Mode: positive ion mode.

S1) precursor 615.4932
303.228 3
317.239 8
318.242 5
319.223 16 C18H32NaO3+
321.237 100 C18H34NaO3+
322.241 18
323.217 6 C17H32NaO4+
331.225 5
349.235 5
361.237 6 C20H34NaO4+
363.239 4
613.425 5
613.481 16
615.496 49 C37H68NaO5+ (precursor)
Result: C37H68NaO5+; most likely C37H68O5 as [M+Na]+. No structure assigned. Likely class: Fatty Acyls. Eluted at 9.3 min.
Chance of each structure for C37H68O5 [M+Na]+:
CCCCCCC(O)CC=CCCCCCCCC(=O)OC(CC=CCCCCCCCC(=O)OC)CCCCCC, p=0.28
17,18,19-trihydroxyheptatriaconta-7,28-diene-16,20-dione, CCCCCCC=CCCCCCCCC(=O)C(O)C(O)C(O)C(=O)CCCCCCCC=CCCCCCCCC, p=0.04
not listed, p=0.68

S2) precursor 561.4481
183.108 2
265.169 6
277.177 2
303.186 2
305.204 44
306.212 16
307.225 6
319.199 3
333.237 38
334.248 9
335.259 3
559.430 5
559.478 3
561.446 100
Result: Ion formula probably C33H62NaO5+. This scan alone may not settle the call. Eluted at 9.3 min.

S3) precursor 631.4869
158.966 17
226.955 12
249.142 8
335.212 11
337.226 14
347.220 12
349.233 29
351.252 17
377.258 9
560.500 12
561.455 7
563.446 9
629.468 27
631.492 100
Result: Composition C37H68NaO6+; not identified further. This scan alone may not settle the call. Eluted at 9.3 min.

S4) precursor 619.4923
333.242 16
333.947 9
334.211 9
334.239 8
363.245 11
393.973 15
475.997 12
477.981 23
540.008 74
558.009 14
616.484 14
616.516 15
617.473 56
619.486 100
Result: Ion formula probably C38H67O6+. This scan alone may not settle the call. Eluted at 9.4 min.

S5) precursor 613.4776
135.007 6
317.208 7
318.211 5
319.223 100 C18H32NaO3+
320.222 21
321.238 21 C18H34NaO3+
322.239 6
331.171 7
331.226 31
332.211 5
333.240 49
334.236 8
611.454 15
613.475 46 C37H66NaO5+ (precursor)
Result: Ion formula probably C37H66NaO5+. Eluted at 9.4 min.

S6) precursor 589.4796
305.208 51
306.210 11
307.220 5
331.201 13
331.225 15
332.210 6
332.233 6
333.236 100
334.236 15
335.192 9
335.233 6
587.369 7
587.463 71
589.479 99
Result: Composition C35H66NaO5+; not identified further. This scan alone may not settle the call. Eluted at 9.5 min.

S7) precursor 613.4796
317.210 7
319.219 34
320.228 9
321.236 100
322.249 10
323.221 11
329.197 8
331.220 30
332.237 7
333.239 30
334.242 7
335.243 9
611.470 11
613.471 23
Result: Ion formula probably C37H66NaO5+. This scan alone may not settle the call. Some main peaks are unassigned, so the spectrum may be mixed. Eluted at 9.6 min.

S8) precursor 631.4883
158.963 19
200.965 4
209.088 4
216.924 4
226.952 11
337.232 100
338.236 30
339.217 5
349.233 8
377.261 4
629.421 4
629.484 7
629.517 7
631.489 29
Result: Ranked ion formulas (unconfirmed): C34H67N2O8+ 0.09. Eluted at 9.7 min.

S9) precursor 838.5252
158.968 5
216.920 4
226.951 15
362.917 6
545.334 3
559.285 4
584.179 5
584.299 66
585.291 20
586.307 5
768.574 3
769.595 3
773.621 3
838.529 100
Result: Ion formula probably C44H82KNO9P+. Another ion of the same compound would help confirm this. Eluted at 9.7 min.

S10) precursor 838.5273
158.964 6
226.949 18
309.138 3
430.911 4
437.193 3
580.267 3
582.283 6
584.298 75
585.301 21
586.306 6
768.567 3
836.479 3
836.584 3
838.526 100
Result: Ion formula probably C44H82KNO9P+. Another ion of the same compound would help confirm this. Eluted at 9.7 min.

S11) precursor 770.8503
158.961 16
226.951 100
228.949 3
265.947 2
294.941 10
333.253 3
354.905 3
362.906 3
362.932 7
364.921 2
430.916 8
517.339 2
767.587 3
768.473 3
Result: Probably not a sample metabolite as such: salt cluster ion, C11H7O18F6Na10+. Eluted at 10.5 min.

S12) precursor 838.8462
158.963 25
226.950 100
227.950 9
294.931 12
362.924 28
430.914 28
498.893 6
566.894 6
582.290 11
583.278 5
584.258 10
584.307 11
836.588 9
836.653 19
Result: Probably not a sample metabolite as such: salt cluster ion, C12H8O20F6Na11+. Eluted at 10.5 min.

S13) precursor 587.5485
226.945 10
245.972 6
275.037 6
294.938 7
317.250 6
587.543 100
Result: Likely inorganic or metal-containing ion. This scan alone may not settle the call. Eluted at 10.6 min.

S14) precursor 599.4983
135.008 5
136.000 3
158.966 26
190.905 3
200.950 6
226.947 16
270.966 4
285.259 3
305.239 16
317.171 5 C17H26NaO4+
317.243 100 C19H34NaO2+
318.248 27
319.262 3
599.496 30 C37H68NaO4+ (precursor)
Result: C37H68NaO4+; most likely C37H68O4 as [M+Na]+. No structure assigned. Eluted at 10.6 min.
Chance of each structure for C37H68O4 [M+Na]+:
8-[(Z)-octadec-9-enoyl]oxynonadec-9-enoic acid, CCCCCCCCC=CCCCCCCCC(=O)OC(C=CCCCCCCCCC)CCCCCCC(=O)O, p=0.20
methyl (Z,12R)-12-[(Z)-octadec-9-enoyl]oxyoctadec-9-enoate, CCCCCCCCC=CCCCCCCCC(=O)OC(CC=CCCCCCCCC(=O)OC)CCCCCC, p=0.09
9-[(9Z,12Z)-nonadeca-9,12-dienoyl]oxyoctadecanoic acid, CCCCCCC=CCC=CCCCCCCCC(=O)OC(CCCCCCCCC)CCCCCCCC(=O)O, p=0.05
not listed, p=0.66

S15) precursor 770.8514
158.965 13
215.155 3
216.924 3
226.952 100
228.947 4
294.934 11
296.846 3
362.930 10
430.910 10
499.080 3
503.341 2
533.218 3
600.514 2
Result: Probably not a sample metabolite as such: salt cluster ion, C11H7O18F6Na10+. Eluted at 10.7 min.

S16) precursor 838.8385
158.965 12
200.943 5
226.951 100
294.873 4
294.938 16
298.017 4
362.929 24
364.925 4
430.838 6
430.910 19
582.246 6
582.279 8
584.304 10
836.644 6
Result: Probably not a sample metabolite as such: salt cluster ion, C12H8O20F6Na11+. Eluted at 10.7 min.

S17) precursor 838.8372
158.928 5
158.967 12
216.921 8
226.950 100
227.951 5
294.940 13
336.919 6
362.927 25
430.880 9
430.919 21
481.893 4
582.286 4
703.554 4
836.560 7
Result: Probably not a sample metabolite as such: salt cluster ion, C12H8O20F6Na11+. Eluted at 10.8 min.

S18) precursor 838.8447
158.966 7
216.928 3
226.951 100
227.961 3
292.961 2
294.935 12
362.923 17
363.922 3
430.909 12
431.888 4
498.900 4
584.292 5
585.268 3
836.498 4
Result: Probably not a sample metabolite as such: salt cluster ion, C12H8O20F6Na11+. Eluted at 10.8 min.

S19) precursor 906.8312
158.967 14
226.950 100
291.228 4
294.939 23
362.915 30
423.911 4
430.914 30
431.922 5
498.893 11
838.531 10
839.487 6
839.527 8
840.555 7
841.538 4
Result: Probably not a sample metabolite as such: salt cluster ion, C13H13O26Na14+. This scan alone may not settle the call. Eluted at 10.9 min.

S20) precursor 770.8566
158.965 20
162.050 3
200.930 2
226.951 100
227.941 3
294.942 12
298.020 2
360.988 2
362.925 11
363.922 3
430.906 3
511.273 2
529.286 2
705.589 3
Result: Probably not a sample metabolite as such: salt cluster ion, C11H7O18F6Na10+. Eluted at 11.2 min.

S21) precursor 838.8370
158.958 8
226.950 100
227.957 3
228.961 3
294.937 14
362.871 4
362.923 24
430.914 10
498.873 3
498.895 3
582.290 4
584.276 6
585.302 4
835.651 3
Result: Probably not a sample metabolite as such: salt cluster ion, C12H8O20F6Na11+. Eluted at 11.3 min.

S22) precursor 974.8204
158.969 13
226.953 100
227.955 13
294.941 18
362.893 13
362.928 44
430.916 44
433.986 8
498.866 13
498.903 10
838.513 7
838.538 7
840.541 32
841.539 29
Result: Probably not a sample metabolite as such: salt cluster ion, C14H10O24F6Na13+. This scan alone may not settle the call. Eluted at 11.4 min.

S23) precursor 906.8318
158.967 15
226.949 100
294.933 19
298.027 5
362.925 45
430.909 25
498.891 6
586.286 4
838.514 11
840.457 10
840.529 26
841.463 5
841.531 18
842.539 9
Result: Probably not a sample metabolite as such: salt cluster ion, C13H13O26Na14+. This scan alone may not settle the call. Eluted at 11.5 min.

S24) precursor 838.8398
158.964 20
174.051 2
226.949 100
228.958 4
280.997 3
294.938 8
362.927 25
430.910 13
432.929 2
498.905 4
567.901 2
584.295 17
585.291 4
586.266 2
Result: Probably not a sample metabolite as such: salt cluster ion, C12H8O20F6Na11+. Eluted at 11.6 min.

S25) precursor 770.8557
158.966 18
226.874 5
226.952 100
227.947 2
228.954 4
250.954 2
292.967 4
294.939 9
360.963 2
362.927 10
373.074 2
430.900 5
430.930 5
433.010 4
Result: Probably not a sample metabolite as such: salt cluster ion, C11H7O18F6Na10+. Eluted at 11.7 min.

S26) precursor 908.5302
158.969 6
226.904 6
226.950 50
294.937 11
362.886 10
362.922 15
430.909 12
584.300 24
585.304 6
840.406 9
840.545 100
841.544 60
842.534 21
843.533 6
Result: Ion formula probably C47H81NaO13P+. The selected precursor is its M+1 isotope peak. Eluted at 11.9 min.

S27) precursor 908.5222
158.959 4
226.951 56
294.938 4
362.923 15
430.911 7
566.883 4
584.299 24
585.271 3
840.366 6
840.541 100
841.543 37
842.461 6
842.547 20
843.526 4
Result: Ion formula probably C47H81NaO13P+. The selected precursor is its M+1 isotope peak. Eluted at 12.0 min.

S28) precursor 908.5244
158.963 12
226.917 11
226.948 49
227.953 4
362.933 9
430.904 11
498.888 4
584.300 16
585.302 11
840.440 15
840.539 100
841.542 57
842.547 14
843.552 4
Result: Ion formula probably C47H81NaO13P+. The selected precursor is its M+1 isotope peak. Eluted at 12.0 min.

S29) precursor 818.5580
148.003 62
226.950 13
526.290 100
527.297 23
528.295 7
544.308 48 C27H47NO8P+
545.313 16
562.317 31
563.317 12
580.329 7
693.547 11
800.571 13
801.548 10
818.553 29
Result: Ion formula probably C45H82NNaO8P+. Eluted at 12.1 min.

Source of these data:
Source given for the study: animalia
MS platform: maXis
Preparation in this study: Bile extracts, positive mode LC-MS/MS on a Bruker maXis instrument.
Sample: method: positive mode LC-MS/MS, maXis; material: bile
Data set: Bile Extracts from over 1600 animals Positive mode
Keywords: Bile Acids, Animals, Bile Salts
